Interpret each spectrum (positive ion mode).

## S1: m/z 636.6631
• 636.6655: 999 [C42H86NO2+ precursor]
• 618.6542: 319 [C42H84NO+ (H2O lost)]
• 268.2989: 267 [C18H38N+]
• 368.3877: 112 [C24H50NO+]
• 619.6409: 51 [C42H83O2+ (NH3 lost)]
• 601.5172: 38
• 286.3120: 33 [C18H40NO+]
Assignment: Tentatively N-[(2S,3R)-3-hydroxyoctadecan-2-yl]tetracosanamide, CCCCCCCCCCCCCCCCCCCCCCCC(=O)NC(C)C(O)CCCCCCCCCCCCCCC or a related isomer (C42H85NO2, [M+H]+). Estimated probability 0.53. Retention time: 9.3 min.
Chance of each structure for C42H85NO2 [M+H]+: N-[(2S,3R)-3-hydroxyoctadecan-2-yl]tetracosanamide, CCCCCCCCCCCCCCCCCCCCCCCC(=O)NC(C)C(O)CCCCCCCCCCCCCCC: 53%; N-(1-hydroxyoctadecan-2-yl)tetracosanamide, CCCCCCCCCCCCCCCCCCCCCCCC(=O)NC(CO)CCCCCCCCCCCCCCCC: 5%; other: 42%

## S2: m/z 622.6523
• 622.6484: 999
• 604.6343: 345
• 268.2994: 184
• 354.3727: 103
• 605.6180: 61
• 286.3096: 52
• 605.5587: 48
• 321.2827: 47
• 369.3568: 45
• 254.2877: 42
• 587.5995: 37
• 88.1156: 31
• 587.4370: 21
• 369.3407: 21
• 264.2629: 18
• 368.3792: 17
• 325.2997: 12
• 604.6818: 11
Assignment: Tentative composition C41H84NO2+. This scan alone may not settle the call. Retention time: 9.1 min.

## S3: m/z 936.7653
• 936.7531: 999
• 901.7280: 585 [C59H97O6+ (H2O + NH3 lost)]
• 575.5021: 452 [C37H67O4+]
• 601.5221: 93 [C39H69O4+]
• 599.5006: 78 [C39H67O4+]
• 621.4885: 62 [C41H65O4+]
• 309.2211: 30 [C22H29O+]
• 645.4881: 26
• 573.4868: 24 [C37H65O4+]
• 313.2731: 20
• 283.2078: 19
Assignment: Tentative composition C59H102NO7+. Retention time: 9.0 min.

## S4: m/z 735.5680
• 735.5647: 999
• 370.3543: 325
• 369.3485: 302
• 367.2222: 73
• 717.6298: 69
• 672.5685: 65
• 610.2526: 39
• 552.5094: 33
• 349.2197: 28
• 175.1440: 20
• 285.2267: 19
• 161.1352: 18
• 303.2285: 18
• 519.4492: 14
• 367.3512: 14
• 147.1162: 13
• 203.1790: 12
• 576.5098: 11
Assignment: Ion formula C49H76NaO3+; adduct and structure open. This ion alone may not settle the call. Retention time: 9.2 min.

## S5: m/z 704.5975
• 369.3504: 999 [C27H45+]
• 669.5582: 177 [C47H73O2+ (H2O + NH3 lost)]
• 704.5912: 72 [C47H78NO3+ precursor]
• 301.2201: 52
• 367.3373: 46 [C27H43+]
• 161.1327: 44 [C12H17+]
• 147.1150: 41
• 669.5349: 38
• 215.1795: 38
• 287.2770: 36
Assignment: Probably CE 20:5;O, C47H74O3, as [M+NH4]+. This scan alone may not settle the call. Estimated probability 0.87. Retention time: 9.0 min.

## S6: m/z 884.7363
• 884.7341: 999 [C55H98NO7+ precursor]
• 849.6918: 319 [C55H93O6+ (H2O + NH3 lost)]
• 867.7032: 195 [C55H95O7+ (NH3 lost)]
• 587.4699: 102 [C37H63O5+]
• 613.4796: 86 [C39H65O5+]
• 547.4734: 74 [C35H63O4+]
• 549.4853: 71 [C35H65O4+]
• 599.4950: 69 [C38H65NO4+•]
• 523.4756: 66
• 587.4490: 51
• 573.4938: 51
• 601.5170: 50 [C39H69O4+]
• 593.4602: 47
• 589.4778: 47
• 585.4659: 42
• 621.4827: 40
• 597.4927: 39 [C39H65O4+]
• 575.5094: 29
Assignment: Ion formula C55H98NO7+; adduct and structure open. This scan alone may not settle the call. Estimated probability 0.93. Retention time: 8.8 min.

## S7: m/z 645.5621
• 369.3536: 999 [C27H45+]
• 645.5640: 481 [C45H73O2+ precursor]
• 367.3377: 116 [C27H43+]
• 277.2185: 62 [C18H29O2+]
• 147.1155: 49
• 161.1315: 39
Assignment: A weak lead: CE 18:4, C45H72O2, [M+H]+. Estimated probability 0.60. Retention time: 9.1 min.

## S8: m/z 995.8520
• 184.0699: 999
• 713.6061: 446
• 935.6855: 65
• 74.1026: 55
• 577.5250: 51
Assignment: Tentative composition C59H116N2O7P+. Retention time: 9.3 min.

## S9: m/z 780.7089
• 577.5186: 999 [C37H69O4+]
• 640.6324: 336
• 745.6335: 252
• 549.4927: 245
• 523.4730: 228 [C33H63O4+]
• 88.1132: 133
• 507.4024: 132
• 495.4307: 117
• 763.6550: 82
• 551.4947: 74
• 745.6016: 59
• 481.3872: 52 [C29H53O5+]
• 475.3307: 47
• 727.6082: 43
• 474.3481: 34
• 763.6215: 33
• 720.5564: 32
• 718.5925: 32
Assignment: Tentative composition C48H94NO6+. Retention time: 9.2 min.

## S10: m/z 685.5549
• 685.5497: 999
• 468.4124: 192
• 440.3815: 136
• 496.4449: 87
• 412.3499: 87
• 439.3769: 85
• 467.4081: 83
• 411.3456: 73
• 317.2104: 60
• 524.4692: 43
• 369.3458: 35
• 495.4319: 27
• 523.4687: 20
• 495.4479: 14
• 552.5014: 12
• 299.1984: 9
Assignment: Ion formula C45H74NaO3+; adduct and structure open. This ion alone may not settle the call. Retention time: 9.1 min.

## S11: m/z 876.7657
• 841.7241: 999 [C54H97O6+ (H2O + NH3 lost)]
• 563.4995: 244
• 585.4811: 147
• 599.5059: 142
• 559.4702: 102 [C36H63O4+]
• 573.4818: 95
• 431.3897: 86 [C29H51O2+]
• 712.5668: 74
• 261.2166: 68
• 823.7122: 67
• 631.4945: 62
• 603.5258: 57
• 549.4828: 43
• 617.5018: 42
• 603.4497: 40
• 579.4999: 33
• 243.2098: 33
• 791.6058: 30
Assignment: Likely formula C54H98O7 ([M+NH4]+, ion C54H102NO7+). Likely class: Glycerolipids. This scan alone may not settle the call. Estimated probability 0.86. Retention time: 9.1 min.

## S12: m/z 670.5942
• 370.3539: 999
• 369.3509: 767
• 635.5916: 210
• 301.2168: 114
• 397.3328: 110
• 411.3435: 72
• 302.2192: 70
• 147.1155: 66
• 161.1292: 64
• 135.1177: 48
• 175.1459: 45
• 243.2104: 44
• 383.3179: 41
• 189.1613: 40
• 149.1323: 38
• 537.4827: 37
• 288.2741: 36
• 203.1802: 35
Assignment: Tentative composition C40H80NO6+. This scan alone may not settle the call. Retention time: 8.9 min.

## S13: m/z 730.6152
• 369.3525: 999 [C27H45+]
• 695.5723: 176 [C49H75O2+ (H2O + NH3 lost)]
• 730.6077: 161 [C49H80NO3+ precursor]
• 695.4750: 45
• 161.1299: 41
• 367.3416: 37
• 695.6113: 32
• 257.2260: 31
• 163.1434: 30
Assignment: Probably CE 22:6;O, C49H76O3, as [M+NH4]+. Estimated probability 0.84. Retention time: 9.2 min.

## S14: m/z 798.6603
• 798.6600: 999 [C50H88NO6+ precursor]
• 575.5025: 677 [C37H67O4+]
• 525.3924: 210 [C34H53O4+]
• 501.3954: 155 [C32H53O4+]
• 161.1327: 34 [C12H17+]
• 391.2867: 31 [C24H39O4+]
• 527.4113: 23
Assignment: Tentative composition C50H88NO6+. Retention time: 9.3 min.

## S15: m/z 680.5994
• 369.3509: 999 [C27H45+]
• 645.5614: 387 [C45H73O2+ (H2O + NH3 lost)]
• 663.4529: 233
• 367.3387: 186 [C27H43+]
• 680.6002: 122 [C45H78NO3+ precursor]
• 551.3228: 90
• 607.3875: 79
• 277.2186: 56 [C18H29O2+]
• 147.1165: 37
• 495.2735: 33
• 135.1202: 31
Assignment: Likely formula C45H74O3 ([M+NH4]+, ion C45H78NO3+). Likely class: Steroids and steroid derivatives. Estimated probability 0.98. Retention time: 9.1 min.

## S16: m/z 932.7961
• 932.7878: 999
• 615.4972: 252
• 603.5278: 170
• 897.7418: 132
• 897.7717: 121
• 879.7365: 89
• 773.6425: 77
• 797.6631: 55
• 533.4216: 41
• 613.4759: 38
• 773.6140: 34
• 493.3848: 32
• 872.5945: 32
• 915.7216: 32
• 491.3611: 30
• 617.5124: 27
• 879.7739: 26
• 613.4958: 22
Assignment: Tentative composition C57H106NO8+. Retention time: 8.8 min.

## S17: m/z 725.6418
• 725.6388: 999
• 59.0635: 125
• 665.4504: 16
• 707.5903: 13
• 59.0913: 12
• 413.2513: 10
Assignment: Ion formula C43H85N2O6+; adduct and structure open. This ion alone may not settle the call. Retention time: 9.1 min.

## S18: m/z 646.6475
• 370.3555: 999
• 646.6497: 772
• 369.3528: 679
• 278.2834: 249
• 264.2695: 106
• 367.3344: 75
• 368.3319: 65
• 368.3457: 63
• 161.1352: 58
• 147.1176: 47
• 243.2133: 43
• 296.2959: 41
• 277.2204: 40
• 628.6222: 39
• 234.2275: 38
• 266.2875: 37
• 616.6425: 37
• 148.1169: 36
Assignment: Tentative composition C43H84NO2+. This ion alone may not settle the call. Retention time: 9.0 min.

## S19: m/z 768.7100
• 768.7106: 999 [C47H94NO6+ precursor]
• 686.6486: 491 [C45H84NO3+ (C2H10O3 lost)]
• 102.1291: 371
• 627.5283: 170
• 88.1137: 77
• 184.0669: 69
• 579.5336: 61 [C37H71O4+]
• 686.5371: 22
Assignment: Tentative composition C47H94NO6+. This scan alone may not settle the call. Estimated probability 0.89. Retention time: 9.1 min.

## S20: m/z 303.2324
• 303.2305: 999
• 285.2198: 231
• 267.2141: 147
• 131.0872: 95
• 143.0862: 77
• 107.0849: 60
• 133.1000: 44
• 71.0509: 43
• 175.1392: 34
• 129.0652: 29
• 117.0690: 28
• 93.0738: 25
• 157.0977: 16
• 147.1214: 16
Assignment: Ion formula C20H31O2+; adduct and structure open. This scan alone may not settle the call. Retention time: 9.2 min.

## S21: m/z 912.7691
• 912.7596: 999 [C57H102NO7+ precursor]
• 895.7403: 522 [C57H99O7+ (NH3 lost)]
• 877.7287: 366 [C57H97O6+ (H2O + NH3 lost)]
• 613.4821: 295 [C39H65O5+]
• 615.4955: 263 [C39H67O5+]
• 601.5193: 157 [C39H69O4+]
• 575.5049: 118 [C37H67O4+]
• 621.4929: 84 [C37H67NO6+•]
• 551.5032: 73 [C35H67O4+]
• 577.5211: 70 [C37H69O4+]
• 599.4987: 66
• 277.2146: 46
• 597.4890: 44 [C39H65O4+]
• 595.4763: 39 [C39H63O4+]
• 639.4908: 30
• 591.4974: 29 [C37H67O5+]
• 549.4946: 27
• 603.5350: 24 [C39H71O4+]
Assignment: Tentative composition C57H102NO7+. Retention time: 9.2 min.

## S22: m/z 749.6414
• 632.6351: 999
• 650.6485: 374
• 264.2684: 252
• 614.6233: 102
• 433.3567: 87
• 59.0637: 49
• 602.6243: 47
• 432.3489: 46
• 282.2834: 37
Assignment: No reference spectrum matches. Formula candidates: C45H85N2O6+ (82% of fragment height). Retention time: 8.9 min.

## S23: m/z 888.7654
• 853.7260: 999 [C55H97O6+ (H2O + NH3 lost)]
• 888.7648: 281 [C55H102NO7+ precursor]
• 597.4860: 176
• 575.5028: 128 [C37H67O4+]
• 573.4872: 81 [C37H65O4+]
• 835.7087: 53
• 261.2206: 34
Assignment: Likely formula C55H98O7 ([M+NH4]+, ion C55H102NO7+). Likely class: Glycerolipids. Estimated probability 0.99. Retention time: 9.0 min.

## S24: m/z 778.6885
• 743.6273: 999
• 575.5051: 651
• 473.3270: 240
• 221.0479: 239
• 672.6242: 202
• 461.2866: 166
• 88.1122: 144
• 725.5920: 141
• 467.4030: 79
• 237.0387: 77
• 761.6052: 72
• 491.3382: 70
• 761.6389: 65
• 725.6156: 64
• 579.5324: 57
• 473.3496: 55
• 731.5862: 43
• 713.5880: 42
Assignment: Ion formula C48H92NO6+; adduct and structure open. This scan alone may not settle the call. Retention time: 8.9 min.

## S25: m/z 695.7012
• 580.5359: 999
• 632.6324: 602 [C42H82NO2+ (C2H9NO lost)]
• 650.6489: 228 [C42H84NO3+ (C2H7N lost)]
• 264.2701: 206 [C18H34N+]
• 614.6288: 77 [C42H80NO+ (C2H11NO2 lost)]
• 660.6019: 47
Assignment: Tentative composition C44H91N2O3+. Estimated probability 0.69. Retention time: 8.9 min.

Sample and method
This injection: method: positive ion mode; run type: pooled QC
Project: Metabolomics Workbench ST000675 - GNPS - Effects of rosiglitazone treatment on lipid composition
